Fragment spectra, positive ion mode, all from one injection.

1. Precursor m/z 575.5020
- very strong [over 50%]: 575.502 [precursor]
- strong [20 to 50%]: 236.237
- medium [5 to 20%]: 95.085 [C7H11+],97.101 [C7H13+],109.101 [C8H13+],121.101 [C9H13+],123.116 [C9H15+],135.117 [C10H15+],137.132 [C10H17+],237.240,239.237 [C16H31O+],254.247,263.236 [C18H31O+]
- weak [up to 5%]: 93.069 [C7H9+],107.085 [C8H11+],111.116 [C8H15+],119.085,125.132,133.101 [C10H13+],147.117 [C11H15+],149.132 [C11H17+],151.148 [C11H19+],161.132 [C12H17+],163.148 [C12H19+],165.163,175.148 [C13H19+],221.226,224.237,245.226 [C18H29+],255.251,264.268,265.269,304.299,313.273 [C19H37O3+],319.263 [C21H35O2+],320.331
Which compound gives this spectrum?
The ion is C37H67O4+. Observed at 1365 s.

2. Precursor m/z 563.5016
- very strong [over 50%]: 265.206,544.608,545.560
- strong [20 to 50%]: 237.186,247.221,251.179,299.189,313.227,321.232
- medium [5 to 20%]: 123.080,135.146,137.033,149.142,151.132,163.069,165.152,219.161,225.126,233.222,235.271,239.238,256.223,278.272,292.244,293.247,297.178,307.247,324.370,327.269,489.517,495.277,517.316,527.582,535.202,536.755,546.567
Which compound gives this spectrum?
Ion formula probably C36H67O4+. Observed at 1371 s.

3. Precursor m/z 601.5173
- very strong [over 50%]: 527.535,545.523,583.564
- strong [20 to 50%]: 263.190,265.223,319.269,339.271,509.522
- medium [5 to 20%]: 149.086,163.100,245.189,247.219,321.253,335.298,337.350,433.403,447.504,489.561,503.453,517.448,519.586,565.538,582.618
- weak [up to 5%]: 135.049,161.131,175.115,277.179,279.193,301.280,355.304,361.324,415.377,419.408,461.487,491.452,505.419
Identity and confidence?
Ion formula probably C39H69O4+. A better scan would help confirm this. Some main peaks are unassigned, so the spectrum may be mixed. Observed at 1367 s.

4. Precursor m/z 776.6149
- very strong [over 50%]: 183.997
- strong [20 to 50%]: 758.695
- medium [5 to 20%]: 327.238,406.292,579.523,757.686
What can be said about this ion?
Ion formula probably C43H87NO8P+. A better scan would help confirm this. Some main peaks are unassigned, so the spectrum may be mixed. Observed at 1362 s.

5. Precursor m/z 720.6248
- very strong [over 50%]: 720.626 [precursor]
- medium [5 to 20%]: 104.107 [C5H14NO+],164.093,184.073 [C5H15NO4P+]
- weak [up to 5%]: 115.086,124.999,165.097
Annotation?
Tentatively the lipid LPC O-33:0 (C41H86NO6P, [M+H]+). Observed at 1358 s.

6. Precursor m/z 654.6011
- very strong [over 50%]: 262.252 [C18H32N+],280.263 [C18H34NO+],298.273 [C18H36NO2+],636.587
- strong [20 to 50%]: 263.236 [C18H31O+],352.393 [C24H50N+],470.456 [C29H60NO3+ loss of C11H20O2],510.487 [C32H64NO3+ loss of C8H16O2],618.578
- medium [5 to 20%]: 95.085 [C7H11+],109.101 [C8H13+],119.085 [C9H11+],121.101 [C9H13+],123.117 [C9H15+],133.101 [C10H13+],245.226 [C18H29+],250.252 [C17H32N+],268.263 [C17H34NO+],281.246 [C18H33O2+],296.331 [C20H42N+],316.284 [C18H38NO3+],356.352 [C22H46NO2+],384.383 [C24H50NO2+],394.438,408.455 [C28H58N+],414.394 [C25H52NO3+],424.415 [C27H54NO2+],440.445 [C28H58NO2+],454.425 [C28H56NO3+],480.477 [C31H62NO2+ loss of C9H18O3],600.571 [C40H74NO2+ loss of 3 H2O]
- weak [up to 5%]: 97.101 [C7H13+],107.085,135.117 [C10H15+],147.117,338.341 [C22H44NO+]
What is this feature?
The ion is C40H80NO5+. Likely class: Sphingolipids. Observed at 1359 s.

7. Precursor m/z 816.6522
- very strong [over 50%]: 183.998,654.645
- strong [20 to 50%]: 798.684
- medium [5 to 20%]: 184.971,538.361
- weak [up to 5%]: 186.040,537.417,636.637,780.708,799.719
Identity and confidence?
Ion formula probably C46H90NO10+. A better scan would help confirm this. Observed at 1359 s.

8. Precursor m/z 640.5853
- very strong [over 50%]: 262.252 [C18H32N+],280.263 [C18H34NO+],622.575 [C39H76NO4+ loss of H2O]
- strong [20 to 50%]: 298.273 [C18H36NO2+],604.564 [C39H74NO3+ loss of 2 H2O]
- medium [5 to 20%]: 95.085 [C7H11+],245.226 [C18H29+],250.252 [C17H32N+],263.236 [C18H31O+],296.330 [C20H42N+],300.326 [C19H42NO+],316.283 [C18H38NO3+],342.336 [C21H44NO2+],496.508 [C32H66NO2+ loss of C7H12O3],510.523 [C33H68NO2+ loss of C6H10O3],566.586 [C37H76NO2+ loss of C2H2O3],580.602,586.555 [C39H72NO2+ loss of 3 H2O]
- weak [up to 5%]: 97.101,109.101 [C8H13+],119.085 [C9H11+],121.101,133.101 [C10H13+],135.117,147.117,268.263,356.387,524.539 [C34H70NO2+ loss of C5H8O3],538.554 [C35H72NO2+ loss of C4H6O3],552.570 [C36H74NO2+ loss of C3H4O3]
What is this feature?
Tentatively the lipid Cer 39:1;O4 (C39H77NO5, [M+H]+). Observed at 1369 s.

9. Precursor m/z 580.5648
- very strong [over 50%]: 562.555 [C37H72NO2+ loss of H2O]
- strong [20 to 50%]: 324.326 [C21H42NO+]
- medium [5 to 20%]: 256.263 [C16H34NO+],306.315 [C21H40N+],342.336 [C21H44NO2+],544.545 [C37H70NO+ loss of 2 H2O],580.562 [precursor]
- weak [up to 5%]: 95.085 [C7H11+],338.341 [C22H44NO+]
What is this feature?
Tentatively the lipid Cer 37:1;O2 (C37H73NO3, [M+H]+). Observed at 1356 s.

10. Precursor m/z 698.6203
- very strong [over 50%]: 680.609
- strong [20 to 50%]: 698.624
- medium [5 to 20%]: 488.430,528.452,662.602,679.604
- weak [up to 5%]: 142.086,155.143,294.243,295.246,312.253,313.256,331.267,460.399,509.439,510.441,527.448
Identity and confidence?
Likely inorganic or metal-containing ion. A better scan would help confirm this. Observed at 1362 s.

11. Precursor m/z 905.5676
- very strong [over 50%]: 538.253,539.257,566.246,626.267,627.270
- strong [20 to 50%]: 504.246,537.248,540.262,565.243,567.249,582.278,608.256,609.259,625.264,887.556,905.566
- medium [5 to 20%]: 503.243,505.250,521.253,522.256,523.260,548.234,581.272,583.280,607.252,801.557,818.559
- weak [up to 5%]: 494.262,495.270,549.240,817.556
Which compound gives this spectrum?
[M+H]+ of C55H74N4O7; a weak lead is C=Cc1c(C)c2cc3nc(c4c5nc(cc6[nH]c(cc1[nH]2)c(C)c6CC)C(C)=C5C(=O)OC4(O)C(=O)OC)C(CCC(=O)OCC=C(C)CCCC(C)CCCC(C)CCCC(C)C)C3C or something close to it. The selected precursor is its M+2 isotope peak. Observed at 1365 s.

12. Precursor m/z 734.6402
- very strong [over 50%]: 734.641 [precursor]
- medium [5 to 20%]: 104.107 [C5H14NO+],184.073 [C5H15NO4P+]
- weak [up to 5%]: 125.000,478.364,593.550
Which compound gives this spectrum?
Tentatively the lipid PC O-34:0 (C42H88NO6P, [M+H]+). Observed at 1371 s.

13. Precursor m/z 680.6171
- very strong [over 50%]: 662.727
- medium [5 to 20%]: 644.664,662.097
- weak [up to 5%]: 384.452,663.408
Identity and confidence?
The ion is C42H82NO5+. A better scan would help confirm this. Some main peaks are unassigned, so the spectrum may be mixed. Observed at 1369 s.

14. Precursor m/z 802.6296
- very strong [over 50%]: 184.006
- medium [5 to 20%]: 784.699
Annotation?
Ion formula probably C45H89NO8P+. A better scan would help confirm this. Observed at 1363 s.

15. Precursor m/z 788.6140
- very strong [over 50%]: 184.028 [C8H9O3P+•]
- strong [20 to 50%]: 394.221,770.741
- weak [up to 5%]: 185.039,203.989,491.416,599.517,633.730,752.691,771.723
Annotation?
Ion formula probably C44H87NO8P+. Observed at 1360 s.

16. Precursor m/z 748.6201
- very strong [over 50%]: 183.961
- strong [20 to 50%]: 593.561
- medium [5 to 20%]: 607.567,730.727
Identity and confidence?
Ion formula probably C42H87NO7P+. A better scan would help confirm this. Some main peaks are unassigned, so the spectrum may be mixed. Observed at 1357 s.

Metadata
Source given for the study: soil microbial community
Instrument: LTQ Orbitrap Velos Pro
Treatment: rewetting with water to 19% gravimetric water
Material: arid grassland soil
Time: 180 min after wet-up
Method: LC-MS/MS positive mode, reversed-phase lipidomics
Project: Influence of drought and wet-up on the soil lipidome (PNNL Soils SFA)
